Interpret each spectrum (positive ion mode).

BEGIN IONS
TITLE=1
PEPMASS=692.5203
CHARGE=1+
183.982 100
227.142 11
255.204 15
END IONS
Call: The ion is C37H75NO8P+. This scan alone may not settle the call. Much of the strong signal is not assigned to this ion. RT 48.8 min.

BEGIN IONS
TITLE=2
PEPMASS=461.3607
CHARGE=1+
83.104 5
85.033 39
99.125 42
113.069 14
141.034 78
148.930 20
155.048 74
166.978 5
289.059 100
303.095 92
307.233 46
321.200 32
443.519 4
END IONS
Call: Tentative composition C29H49O4+. The call may need more than this one scan. Much of the strong signal is not assigned to this ion. RT 49.2 min.

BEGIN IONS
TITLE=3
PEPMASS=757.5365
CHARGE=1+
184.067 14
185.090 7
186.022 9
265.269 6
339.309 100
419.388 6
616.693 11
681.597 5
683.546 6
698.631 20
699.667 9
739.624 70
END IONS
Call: Tentative composition C42H78O9P+. This scan alone may not settle the call. Much of the strong signal is not assigned to this ion. RT 48.1 min.

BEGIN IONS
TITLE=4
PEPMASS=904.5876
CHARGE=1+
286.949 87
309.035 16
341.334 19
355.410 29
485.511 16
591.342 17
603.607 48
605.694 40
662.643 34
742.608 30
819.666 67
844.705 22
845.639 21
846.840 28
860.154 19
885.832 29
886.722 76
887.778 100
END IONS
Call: Tentative composition C47H87NO13P+. RT 48.8 min.

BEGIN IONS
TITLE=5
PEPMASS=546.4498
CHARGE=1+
446.339 5
447.332 100 C27H45NO4+•
488.551 5
527.520 7
528.497 32
529.387 54
END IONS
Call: Tentative composition C34H60NO4+. This scan alone may not settle the call. RT 47.9 min.

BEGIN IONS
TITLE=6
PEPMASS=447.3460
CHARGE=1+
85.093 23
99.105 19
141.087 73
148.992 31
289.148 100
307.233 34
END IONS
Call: Tentative composition C28H47O4+. This scan alone may not settle the call. Much of the strong signal is not assigned to this ion. RT 48.1 min.

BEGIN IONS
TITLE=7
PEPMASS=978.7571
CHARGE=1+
91.054 19 C7H7+
93.069 24 C7H9+
95.085 56 C7H11+
107.085 23 C8H11+
109.101 33 C8H13+
113.096 17 C7H13O+
119.085 22 C9H11+
121.101 49 C9H13+
123.117 20 C9H15+
133.101 23 C10H13+
139.112 26 C9H15O+
147.117 29 C11H15+
151.112 20 C10H15O+
161.132 22 C12H17+
165.127 30 C11H17O+
259.205 17 C18H27O+
277.216 100 C18H29O2+
295.227 50 C18H31O3+
END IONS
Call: Ion C57H104NO11+, likely [M+NH4]+ of C57H100O11; structure open. RT 49.1 min.

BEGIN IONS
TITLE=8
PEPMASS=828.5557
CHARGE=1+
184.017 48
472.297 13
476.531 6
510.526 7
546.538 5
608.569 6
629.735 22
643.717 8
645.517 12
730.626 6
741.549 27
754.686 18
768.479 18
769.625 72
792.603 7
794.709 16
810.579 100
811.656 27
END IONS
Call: Tentative composition C41H83NO13P+. Another ion of the same compound would help confirm this. Much of the strong signal is not assigned to this ion. RT 48.3 min.

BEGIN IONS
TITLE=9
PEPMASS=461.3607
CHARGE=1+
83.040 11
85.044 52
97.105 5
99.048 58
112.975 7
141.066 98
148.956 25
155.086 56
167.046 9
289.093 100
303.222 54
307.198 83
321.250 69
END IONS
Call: The ion is C29H49O4+. This scan alone may not settle the call. Much of the strong signal is not assigned to this ion. RT 48.2 min.

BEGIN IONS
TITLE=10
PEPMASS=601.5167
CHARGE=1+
93.070 21 C7H9+
95.085 37 C7H11+
97.101 8 C7H13+
105.070 6 C8H9+
107.085 18 C8H11+
109.101 24 C8H13+
119.085 7 C9H11+
121.101 22 C9H13+
123.117 13 C9H15+
135.117 16 C10H15+
149.133 8 C11H17+
159.117 6 C12H15+
205.195 13 C15H25+
239.237 12 C16H31O+
271.242 9 C20H31+
313.274 100 C19H37O3+
367.285 7 C22H39O4+
601.520 64 C39H69O4+ (precursor)
END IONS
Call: Tentative composition C39H69O4+. RT 48.6 min.

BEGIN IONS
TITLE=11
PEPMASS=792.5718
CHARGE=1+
184.003 94
310.274 13 C19H36NO2+
385.356 63
392.398 9
401.397 30 C25H53O3+
403.432 18
408.297 13 C20H42NO7+
571.500 9
606.731 12
607.717 54
609.567 18
611.750 9
651.571 47
732.763 11
733.653 28
734.689 25
774.545 100
775.687 20
END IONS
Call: Tentative composition C42H83NO10P+. RT 48.9 min.

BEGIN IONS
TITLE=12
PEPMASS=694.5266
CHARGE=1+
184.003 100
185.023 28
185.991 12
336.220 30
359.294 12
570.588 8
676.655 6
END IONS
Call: Tentative composition C37H75NO8P+. What was isolated is the M+2 isotope of that ion. RT 48.4 min.

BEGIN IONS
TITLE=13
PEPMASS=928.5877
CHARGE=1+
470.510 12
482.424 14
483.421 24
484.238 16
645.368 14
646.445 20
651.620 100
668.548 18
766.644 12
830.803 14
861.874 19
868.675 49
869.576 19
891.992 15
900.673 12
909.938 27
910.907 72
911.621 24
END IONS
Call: Tentative composition C49H87NO13P+. RT 49.3 min.

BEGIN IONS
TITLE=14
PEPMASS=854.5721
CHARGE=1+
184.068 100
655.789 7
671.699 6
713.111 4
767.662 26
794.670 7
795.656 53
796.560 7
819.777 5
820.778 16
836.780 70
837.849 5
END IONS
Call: Tentative composition C43H85NO13P+. Much of the strong signal is not assigned to this ion. RT 49.3 min.

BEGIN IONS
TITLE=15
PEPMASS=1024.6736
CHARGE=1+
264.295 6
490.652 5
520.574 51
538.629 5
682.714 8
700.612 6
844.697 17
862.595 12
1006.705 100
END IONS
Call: Tentative composition C52H98NO18+. This scan alone may not settle the call. Much of the strong signal is not assigned to this ion. RT 48.9 min.

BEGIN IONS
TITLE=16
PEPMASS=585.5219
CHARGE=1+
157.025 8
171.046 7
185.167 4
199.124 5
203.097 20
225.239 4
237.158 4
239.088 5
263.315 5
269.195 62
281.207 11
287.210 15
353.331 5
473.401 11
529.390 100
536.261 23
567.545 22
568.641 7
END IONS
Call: Tentative composition C39H69O3+. This scan alone may not settle the call. Much of the strong signal is not assigned to this ion. RT 47.9 min.

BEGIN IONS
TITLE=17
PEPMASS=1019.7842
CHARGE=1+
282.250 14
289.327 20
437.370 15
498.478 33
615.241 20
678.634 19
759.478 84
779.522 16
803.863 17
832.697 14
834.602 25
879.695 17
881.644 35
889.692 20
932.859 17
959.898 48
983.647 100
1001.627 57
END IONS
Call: Tentative composition C59H107N2O11+. Another ion of the same compound would help confirm this. RT 49.2 min.

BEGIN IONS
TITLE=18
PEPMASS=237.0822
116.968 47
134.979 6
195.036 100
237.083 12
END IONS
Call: Likely calcium adduct ion: CaC8H21O3S+. RT 48.2 min.

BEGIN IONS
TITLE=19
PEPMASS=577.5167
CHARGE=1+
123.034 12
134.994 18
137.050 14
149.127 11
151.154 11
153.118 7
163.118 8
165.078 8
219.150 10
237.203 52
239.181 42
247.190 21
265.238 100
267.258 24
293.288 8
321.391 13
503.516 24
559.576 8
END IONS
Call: The ion is C37H69O4+. This scan alone may not settle the call. Much of the strong signal is not assigned to this ion. RT 49.3 min.

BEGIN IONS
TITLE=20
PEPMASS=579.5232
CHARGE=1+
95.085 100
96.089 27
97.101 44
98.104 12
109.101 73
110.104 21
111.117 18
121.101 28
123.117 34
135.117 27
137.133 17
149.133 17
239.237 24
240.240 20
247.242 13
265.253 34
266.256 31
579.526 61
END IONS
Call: Small ions: 149.133 C11H17+, 137.133 C10H17+, 135.117 C10H15+, 123.117 C9H15+, 121.101 C9H13+, 111.117 C8H15+, 109.101 C8H13+, 97.101 C7H13+, 95.085 C7H11+. Ranked ion formulas (unconfirmed): C39H67N2O+ (score 0.10, explains 70%). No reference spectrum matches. RT 48.6 min.

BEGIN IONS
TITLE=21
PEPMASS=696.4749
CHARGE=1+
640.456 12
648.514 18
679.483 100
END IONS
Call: Tentative composition C42H67NO5P+. This scan alone may not settle the call. Much of the strong signal is not assigned to this ion. RT 48.8 min.

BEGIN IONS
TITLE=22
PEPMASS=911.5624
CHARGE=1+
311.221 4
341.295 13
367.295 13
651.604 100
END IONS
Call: The ion is C49H84O13P+. This scan alone may not settle the call. RT 49.4 min.

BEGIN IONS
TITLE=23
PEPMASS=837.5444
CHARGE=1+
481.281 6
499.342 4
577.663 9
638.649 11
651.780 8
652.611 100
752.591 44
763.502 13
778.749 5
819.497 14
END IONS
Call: Tentative composition C43H82O13P+. Another ion of the same compound would help confirm this. Much of the strong signal is not assigned to this ion. RT 48.5 min.

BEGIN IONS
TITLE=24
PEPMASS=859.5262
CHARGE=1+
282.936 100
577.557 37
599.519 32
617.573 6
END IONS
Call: Tentative composition C43H81NaO13P+. This scan alone may not settle the call. Much of the strong signal is not assigned to this ion. RT 48.5 min.

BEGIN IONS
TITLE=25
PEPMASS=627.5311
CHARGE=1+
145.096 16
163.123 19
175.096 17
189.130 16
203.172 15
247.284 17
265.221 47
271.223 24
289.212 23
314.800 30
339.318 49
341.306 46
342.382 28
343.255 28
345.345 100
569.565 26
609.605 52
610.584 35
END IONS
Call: The ion is C41H71O4+. This scan alone may not settle the call. Much of the strong signal is not assigned to this ion. RT 48.0 min.

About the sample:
Organism: Homo sapiens
MS platform: LTQ Orbitrap Velos
Sample: time: 0 hours; treatment: MERS-CoV delta4b mutant infection; material: Calu-3 2B4 cells; method: lipidomics, positive mode
Dataset: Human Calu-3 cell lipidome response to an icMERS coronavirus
